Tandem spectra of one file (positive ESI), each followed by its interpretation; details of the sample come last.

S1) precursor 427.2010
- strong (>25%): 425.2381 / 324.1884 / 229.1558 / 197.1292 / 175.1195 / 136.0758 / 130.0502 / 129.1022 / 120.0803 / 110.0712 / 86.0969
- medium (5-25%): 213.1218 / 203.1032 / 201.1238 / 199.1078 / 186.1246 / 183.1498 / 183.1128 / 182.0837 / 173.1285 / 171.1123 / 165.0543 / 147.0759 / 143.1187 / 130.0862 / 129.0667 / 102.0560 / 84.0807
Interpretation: Low-mass fragments fit 173.1285 C8H17N2O2+, 136.0758 C8H10NO+, 130.0862 C6H12NO2+, 130.0502 C5H8NO3+, 129.1022 C6H13N2O+, 110.0712 C5H8N3+, 86.0969 C5H12N+, 84.0807 C5H10N+. Commonly read as 136.0758 (tyrosine immonium), 110.0712 (histidine immonium), 84.0807 (lysine or pipecolate immonium), though other structures fit. Formula: undetermined. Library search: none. RT 225 s.

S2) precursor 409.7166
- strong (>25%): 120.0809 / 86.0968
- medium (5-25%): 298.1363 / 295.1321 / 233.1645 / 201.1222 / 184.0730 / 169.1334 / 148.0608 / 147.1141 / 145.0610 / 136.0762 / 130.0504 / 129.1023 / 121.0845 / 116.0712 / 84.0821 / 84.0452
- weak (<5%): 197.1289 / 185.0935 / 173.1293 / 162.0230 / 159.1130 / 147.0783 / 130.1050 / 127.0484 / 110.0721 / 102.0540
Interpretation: Low-mass fragments fit 169.1334 C9H17N2O+, 148.0608 C5H10NO4+, 145.0610 C5H9N2O3+, 136.0762 C8H10NO+, 130.0504 C5H8NO3+, 129.1023 C6H13N2O+, 120.0809 C8H10N+, 86.0968 C5H12N+. Commonly read as 136.0762 (tyrosine immonium), 120.0809 (phenylalanine immonium), though other structures fit. Formula: undetermined. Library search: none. RT 225 s.

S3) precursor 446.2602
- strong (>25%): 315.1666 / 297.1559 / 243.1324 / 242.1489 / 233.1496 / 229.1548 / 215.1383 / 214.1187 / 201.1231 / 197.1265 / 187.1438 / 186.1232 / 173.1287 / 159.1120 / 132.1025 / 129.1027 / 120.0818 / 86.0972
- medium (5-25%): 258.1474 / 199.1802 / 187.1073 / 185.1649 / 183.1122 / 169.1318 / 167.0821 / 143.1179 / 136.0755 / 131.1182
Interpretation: Low-mass fragments fit 173.1287 C8H17N2O2+, 167.0821 C8H11N2O2+, 143.1179 C7H15N2O+, 136.0755 C8H10NO+, 131.1182 C6H15N2O+, 129.1027 C6H13N2O+. Commonly read as 136.0755 (tyrosine immonium), though other structures fit. Formula: undetermined. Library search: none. RT 227 s.

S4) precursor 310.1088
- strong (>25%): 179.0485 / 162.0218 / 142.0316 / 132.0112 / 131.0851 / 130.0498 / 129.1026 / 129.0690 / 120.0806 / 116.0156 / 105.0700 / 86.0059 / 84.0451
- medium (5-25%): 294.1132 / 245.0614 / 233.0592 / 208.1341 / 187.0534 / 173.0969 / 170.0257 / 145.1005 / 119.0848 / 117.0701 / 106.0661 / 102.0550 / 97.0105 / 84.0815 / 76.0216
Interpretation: Low-mass fragments fit 130.0498 C5H8NO3+, 129.1026 C6H13N2O+, 120.0806 C8H10N+, 117.0701 C9H9+, 105.0700 C8H9+, 102.0550 C4H8NO2+. Commonly read as 120.0806 (phenylalanine immonium), though other structures fit. Formula: undetermined. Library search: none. RT 229 s.

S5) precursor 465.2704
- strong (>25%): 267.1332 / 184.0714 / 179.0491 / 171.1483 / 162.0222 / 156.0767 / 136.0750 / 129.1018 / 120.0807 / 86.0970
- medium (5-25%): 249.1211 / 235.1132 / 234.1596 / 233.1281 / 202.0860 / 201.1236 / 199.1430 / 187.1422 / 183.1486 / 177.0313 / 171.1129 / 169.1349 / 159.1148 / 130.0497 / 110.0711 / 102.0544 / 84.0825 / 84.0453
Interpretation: Low-mass fragments fit 171.1129 C8H15N2O2+, 156.0767 C6H10N3O2+, 130.0497 C5H8NO3+, 120.0807 C8H10N+, 110.0711 C5H8N3+. Commonly read as 120.0807 (phenylalanine immonium), 110.0711 (histidine immonium), though other structures fit. Formula: undetermined. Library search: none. RT 230 s.

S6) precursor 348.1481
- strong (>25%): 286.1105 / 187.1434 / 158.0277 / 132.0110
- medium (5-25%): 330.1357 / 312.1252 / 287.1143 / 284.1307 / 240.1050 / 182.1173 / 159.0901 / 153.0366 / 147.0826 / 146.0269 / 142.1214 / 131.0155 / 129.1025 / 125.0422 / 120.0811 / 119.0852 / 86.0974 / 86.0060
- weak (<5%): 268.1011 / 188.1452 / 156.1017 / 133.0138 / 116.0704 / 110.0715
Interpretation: Low-mass fragments fit 129.1025 C6H13N2O+, 120.0811 C8H10N+, 119.0852 C9H11+. Commonly read as 120.0811 (phenylalanine immonium), though other structures fit. Candidate ion formulas, none certain: C15H26NO6S+, score 0.11. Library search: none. RT 231 s.

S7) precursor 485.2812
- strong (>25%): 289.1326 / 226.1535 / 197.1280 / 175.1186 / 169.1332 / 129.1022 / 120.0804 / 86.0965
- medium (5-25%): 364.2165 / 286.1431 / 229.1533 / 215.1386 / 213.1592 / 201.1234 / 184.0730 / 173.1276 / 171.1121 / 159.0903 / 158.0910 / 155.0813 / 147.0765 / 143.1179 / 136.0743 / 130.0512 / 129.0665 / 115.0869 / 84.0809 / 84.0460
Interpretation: Low-mass fragments fit 169.1332 C9H17N2O+, 155.0813 C7H11N2O2+, 147.0765 C5H11N2O3+, 143.1179 C7H15N2O+, 129.1022 C6H13N2O+, 120.0804 C8H10N+, 115.0869 C5H11N2O+, 86.0965 C5H12N+, 84.0809 C5H10N+. Commonly read as 120.0804 (phenylalanine immonium), 84.0809 (lysine or pipecolate immonium), though other structures fit. Formula: undetermined. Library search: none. RT 232 s.

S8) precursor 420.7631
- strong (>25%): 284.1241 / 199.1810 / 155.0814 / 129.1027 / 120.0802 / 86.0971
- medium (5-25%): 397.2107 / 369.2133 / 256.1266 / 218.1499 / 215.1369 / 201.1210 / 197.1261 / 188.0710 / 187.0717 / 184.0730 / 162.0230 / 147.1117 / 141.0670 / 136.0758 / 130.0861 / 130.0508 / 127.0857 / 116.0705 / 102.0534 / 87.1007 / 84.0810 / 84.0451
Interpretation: Low-mass fragments fit 155.0814 C7H11N2O2+, 136.0758 C8H10NO+, 130.0861 C6H12NO2+, 129.1027 C6H13N2O+, 116.0705 C5H10NO2+, 84.0810 C5H10N+. Commonly read as 136.0758 (tyrosine immonium), 84.0810 (lysine or pipecolate immonium), though other structures fit. Formula: undetermined. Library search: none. RT 233 s.

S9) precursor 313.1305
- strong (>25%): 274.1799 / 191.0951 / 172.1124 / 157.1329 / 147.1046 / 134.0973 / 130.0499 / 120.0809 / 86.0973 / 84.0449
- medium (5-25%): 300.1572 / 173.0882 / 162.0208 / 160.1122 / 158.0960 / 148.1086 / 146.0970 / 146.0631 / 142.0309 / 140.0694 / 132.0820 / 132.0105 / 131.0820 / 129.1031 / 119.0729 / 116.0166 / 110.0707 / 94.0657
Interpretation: Neutral losses: C2H8NO4P to 172.1124. Low-mass fragments fit 172.1124 C12H14N+, 160.1122 C11H14N+, 146.0970 C10H12N+, 131.0820 C5H11N2O2+, 130.0499 C5H8NO3+, 120.0809 C8H10N+, 84.0449 C4H6NO+. Commonly read as 120.0809 (phenylalanine immonium), 84.0449 (glutamate or glutamine fragment), though other structures fit. Formula: undetermined. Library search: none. RT 236 s.

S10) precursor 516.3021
- strong (>25%): 243.1345 [C11H19N2O4+] / 215.1388 [C10H19N2O3+] / 197.1287 [C10H17N2O2+] / 179.0485 [C13H7O+] / 162.0222 / 132.1017 [C6H14NO2+] / 102.0549 [C4H8NO2+] / 86.0966 [C5H12N+]
- medium (5-25%): 314.1695 / 296.1609 [C14H22N3O4+] / 233.0603 [C16H9O2+] / 203.1373 / 201.1235 [C9H17N2O3+] / 191.1074 [C12H15O2+] / 187.1067 / 187.0715 [C7H11N2O4+] / 185.1288 [C9H17N2O2+] / 173.0954 [C12H13O+] / 171.1126 [C8H15N2O2+] / 159.0789 [C9H9N3+•] / 143.1175 [C7H15N2O+] / 143.0816 [C6H11N2O2+] / 136.0761 [C8H10NO+] / 131.0843 / 129.1023 [C6H13N2O+] / 129.0663 [C5H9N2O2+] / 120.0815 [C8H10N+] / 84.0448 [C4H6NO+]
Interpretation: Ion formula probably C23H42N5O8+. This spectrum alone may not be enough to confirm it. RT 239 s.

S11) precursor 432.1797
- strong (>25%): 285.1267 [C13H21N2O3S+] / 182.0992 [C10H16NS+] / 179.0480 [C5H11N2O3S+] / 162.0217 [C5H8NO3S+] / 157.0684 [C8H13OS+] / 144.0118 [C5H6NO2S+] / 125.0966 [C8H13O+] / 86.0968 [C5H12N+]
- medium (5-25%): 357.1467 / 263.1383 [C14H19N2O3+] / 233.0581 / 200.1100 [C10H18NOS+] / 188.0709 [C11H10NO2+] / 183.0840 [C10H15OS+] / 159.1134 [C7H15N2O2+] / 155.0836 / 143.1171 [C7H15N2O+] / 139.0569 [C8H11S+] / 130.0503 [C5H8NO3+] / 129.1021 [C6H13N2O+] / 127.0868 [C6H11N2O+] / 120.0809 [C8H10N+] / 116.0168 [C4H6NOS+] / 113.0413 [C6H9S+] / 109.1014 [C8H13+] / 107.0858 [C8H11+] / 84.0450 [C4H6NO+] / 76.0217 [C2H6NS+]
Interpretation: C18H30N3O7S+; most likely C18H29N3O7S as [M+H]+. No structure assigned. Likely class: Carboxylic acids and derivatives. RT 247 s.

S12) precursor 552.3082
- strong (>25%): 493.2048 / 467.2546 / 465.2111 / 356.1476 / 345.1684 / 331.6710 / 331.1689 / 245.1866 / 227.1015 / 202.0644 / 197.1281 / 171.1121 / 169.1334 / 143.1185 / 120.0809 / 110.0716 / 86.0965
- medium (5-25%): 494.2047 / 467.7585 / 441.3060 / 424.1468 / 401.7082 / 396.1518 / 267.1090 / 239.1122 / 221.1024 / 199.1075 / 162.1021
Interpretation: Low-mass fragments fit 169.1334 C9H17N2O+, 120.0809 C8H10N+, 110.0716 C5H8N3+, 86.0965 C5H12N+. Commonly read as 120.0809 (phenylalanine immonium), 110.0716 (histidine immonium), though other structures fit. Formula: undetermined. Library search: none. RT 248 s.

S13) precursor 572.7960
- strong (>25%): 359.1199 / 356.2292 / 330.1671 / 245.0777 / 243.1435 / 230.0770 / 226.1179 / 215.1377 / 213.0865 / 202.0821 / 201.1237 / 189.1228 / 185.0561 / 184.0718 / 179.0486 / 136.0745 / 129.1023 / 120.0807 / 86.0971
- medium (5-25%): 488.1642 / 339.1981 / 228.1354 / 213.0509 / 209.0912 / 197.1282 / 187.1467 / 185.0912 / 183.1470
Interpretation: Low-mass fragments fit 129.1023 C6H13N2O+, 120.0807 C8H10N+. Commonly read as 120.0807 (phenylalanine immonium), though other structures fit. Formula: undetermined. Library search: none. RT 250 s.

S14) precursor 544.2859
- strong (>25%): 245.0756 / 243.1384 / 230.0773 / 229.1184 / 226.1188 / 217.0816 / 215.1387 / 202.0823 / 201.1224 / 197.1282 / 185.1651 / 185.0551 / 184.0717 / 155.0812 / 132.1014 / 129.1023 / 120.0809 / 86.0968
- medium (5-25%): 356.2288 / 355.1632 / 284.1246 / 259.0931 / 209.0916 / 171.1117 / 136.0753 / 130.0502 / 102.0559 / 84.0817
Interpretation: Low-mass fragments fit 155.0812 C7H11N2O2+, 136.0753 C8H10NO+, 130.0502 C5H8NO3+, 129.1023 C6H13N2O+, 120.0809 C8H10N+, 86.0968 C5H12N+. Commonly read as 136.0753 (tyrosine immonium), 120.0809 (phenylalanine immonium), though other structures fit. Formula: undetermined. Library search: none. RT 251 s.

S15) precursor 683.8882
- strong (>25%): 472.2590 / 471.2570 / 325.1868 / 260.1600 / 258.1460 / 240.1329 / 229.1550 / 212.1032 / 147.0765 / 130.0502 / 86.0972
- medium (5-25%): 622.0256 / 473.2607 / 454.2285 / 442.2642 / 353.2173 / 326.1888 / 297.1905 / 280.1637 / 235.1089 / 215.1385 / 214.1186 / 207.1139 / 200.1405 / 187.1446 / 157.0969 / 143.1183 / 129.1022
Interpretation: Low-mass fragments fit 157.0969 C7H13N2O2+, 147.0765 C5H11N2O3+, 143.1183 C7H15N2O+, 130.0502 C5H8NO3+, 129.1022 C6H13N2O+. Formula: undetermined. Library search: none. RT 254 s.

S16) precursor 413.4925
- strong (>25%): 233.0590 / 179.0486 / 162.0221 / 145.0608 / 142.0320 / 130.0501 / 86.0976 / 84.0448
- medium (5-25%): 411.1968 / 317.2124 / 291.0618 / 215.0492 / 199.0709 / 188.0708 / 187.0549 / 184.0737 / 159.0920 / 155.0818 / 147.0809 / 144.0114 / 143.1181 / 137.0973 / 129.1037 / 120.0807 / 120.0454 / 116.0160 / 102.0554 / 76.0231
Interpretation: Low-mass fragments fit 159.0920 C10H11N2+, 155.0818 C7H11N2O2+, 145.0608 C5H9N2O3+, 143.1181 C7H15N2O+, 130.0501 C5H8NO3+, 120.0807 C8H10N+, 102.0554 C4H8NO2+, 84.0448 C4H6NO+. Commonly read as 84.0448 (glutamate or glutamine fragment), though other structures fit. Formula: undetermined. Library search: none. RT 257 s.

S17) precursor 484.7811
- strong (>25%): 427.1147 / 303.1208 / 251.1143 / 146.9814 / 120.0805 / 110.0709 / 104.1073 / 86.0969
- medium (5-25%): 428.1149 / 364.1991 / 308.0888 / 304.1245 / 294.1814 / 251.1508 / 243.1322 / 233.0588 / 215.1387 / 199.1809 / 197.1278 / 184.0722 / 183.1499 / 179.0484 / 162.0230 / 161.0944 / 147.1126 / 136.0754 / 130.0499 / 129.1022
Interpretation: Low-mass fragments fit 147.1126 C6H15N2O2+, 136.0754 C8H10NO+, 130.0499 C5H8NO3+, 129.1022 C6H13N2O+, 120.0805 C8H10N+, 110.0709 C5H8N3+, 104.1073 C5H14NO+, 86.0969 C5H12N+. Commonly read as 120.0805 (phenylalanine immonium), 110.0709 (histidine immonium), 104.1073 (choline), though other structures fit. Formula: undetermined. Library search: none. RT 257 s.

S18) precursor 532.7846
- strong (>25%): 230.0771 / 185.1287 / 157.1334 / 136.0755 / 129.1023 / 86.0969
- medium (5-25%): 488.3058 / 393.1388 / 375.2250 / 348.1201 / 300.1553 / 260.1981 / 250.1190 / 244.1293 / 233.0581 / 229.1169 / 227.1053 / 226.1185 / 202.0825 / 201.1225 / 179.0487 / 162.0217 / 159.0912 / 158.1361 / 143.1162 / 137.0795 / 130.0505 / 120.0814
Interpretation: Low-mass fragments fit 157.1334 C8H17N2O+, 136.0755 C8H10NO+, 129.1023 C6H13N2O+, 86.0969 C5H12N+. Commonly read as 136.0755 (tyrosine immonium), though other structures fit. Formula: undetermined. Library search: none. RT 258 s.

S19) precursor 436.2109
- strong (>25%): 287.1423 [C13H23N2O3S+] / 179.0481 [C5H11N2O3S+] / 162.0217 [C5H8NO3S+] / 159.0835 [C8H15OS+]
- medium (5-25%): 359.1644 [C16H27N2O5S+] / 288.1431 / 233.0589 / 202.1257 [C10H20NOS+] / 187.1154 [C10H19OS+] / 184.1155 [C10H18NS+] / 160.0865 / 144.0115 [C5H6NO2S+] / 130.0499 [C5H8NO3+] / 129.0658 [C5H9N2O2+] / 127.1116 [C8H15O+] / 120.0807 [C8H10N+] / 116.0167 [C4H6NOS+] / 76.0224 [C2H6NS+]
- weak (<5%): 290.1405 / 185.0990 / 163.0246 / 161.0973 / 161.0803 [C7H13O4+] / 145.0600 / 142.0323 / 109.1015 [C8H13+] / 99.0806 [C6H11O+] / 84.0447 [C4H6NO+]
Interpretation: [M+H]+ of C18H33N3O7S; a weak lead is Glutamyl-S-(C8H17O)-cysteinylglycine, CCCCCCCC(O)SCC(NC(=O)CCC(N)C(=O)O)C(=O)NCC(=O)O or something close to it. RT 259 s.

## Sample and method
Source: Kyphosus vaigiensis
Instrument: maXis
Preparation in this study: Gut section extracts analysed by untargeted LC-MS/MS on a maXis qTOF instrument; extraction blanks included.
Treatment: mixed Sargassum and Gracilaria diet
Setting: farmed
Material: gut (foregut or midgut)
Study: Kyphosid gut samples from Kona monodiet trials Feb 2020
